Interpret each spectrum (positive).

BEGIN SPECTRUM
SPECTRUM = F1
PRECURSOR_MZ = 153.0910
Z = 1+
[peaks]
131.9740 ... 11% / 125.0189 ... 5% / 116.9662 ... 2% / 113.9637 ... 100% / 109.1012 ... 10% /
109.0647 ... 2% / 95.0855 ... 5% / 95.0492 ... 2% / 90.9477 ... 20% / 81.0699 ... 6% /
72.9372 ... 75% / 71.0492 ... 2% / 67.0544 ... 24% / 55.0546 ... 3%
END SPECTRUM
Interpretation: Tentative composition C9H13O2+. Some main peaks are unassigned, so the spectrum may be mixed. Retention time: 7.1 min.

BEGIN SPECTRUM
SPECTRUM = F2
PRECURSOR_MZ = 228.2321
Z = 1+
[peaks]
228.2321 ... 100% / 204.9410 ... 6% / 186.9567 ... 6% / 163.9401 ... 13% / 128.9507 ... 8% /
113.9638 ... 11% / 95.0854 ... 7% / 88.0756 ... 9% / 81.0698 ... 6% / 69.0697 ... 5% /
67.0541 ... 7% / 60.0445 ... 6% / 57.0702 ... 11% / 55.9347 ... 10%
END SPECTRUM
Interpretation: Tentative composition C14H30NO+. Retention time: 7.5 min.

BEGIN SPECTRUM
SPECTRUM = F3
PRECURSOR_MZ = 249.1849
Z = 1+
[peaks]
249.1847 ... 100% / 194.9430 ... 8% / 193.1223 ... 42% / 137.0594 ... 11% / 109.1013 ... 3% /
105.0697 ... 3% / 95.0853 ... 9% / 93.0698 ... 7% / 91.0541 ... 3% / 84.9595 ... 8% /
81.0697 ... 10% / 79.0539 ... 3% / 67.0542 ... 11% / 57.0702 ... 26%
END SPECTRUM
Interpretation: Peaks explained: 193.1223 C12H17O2+, 137.0594 C8H9O2+, 95.0853 C7H11+, 81.0697 C6H9+, 67.0542 C5H7+, 57.0702 C4H9+. [M+H]+ of C16H24O2; best candidate, uncertain: 3',5'-Bis(tert-butyl)-4'-hydroxyacetophenone, CC(=O)c1cc(C(C)(C)C)c(O)c(C(C)(C)C)c1. Estimated probability 0.54. Retention time: 7.5 min.
Ranked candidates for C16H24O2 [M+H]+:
3',5'-Bis(tert-butyl)-4'-hydroxyacetophenone, CC(=O)c1cc(C(C)(C)C)c(O)c(C(C)(C)C)c1 0.54
1-(3,5-ditert-butyl-2-hydroxyphenyl)ethanone, CC(=O)c1cc(C(C)(C)C)cc(C(C)(C)C)c1O 0.04
none of these 0.42

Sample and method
Organism: Mus musculus
Acquired on: Q Exactive
Study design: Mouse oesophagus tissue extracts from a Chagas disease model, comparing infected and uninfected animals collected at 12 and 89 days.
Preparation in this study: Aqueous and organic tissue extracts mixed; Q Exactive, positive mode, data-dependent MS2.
Material: oesophagus tissue
Method: Q Exactive, positive mode, ddMS2
Extract: aqueous and organic extracts mixed
Project: Mice GIMap Oesophagus Positive
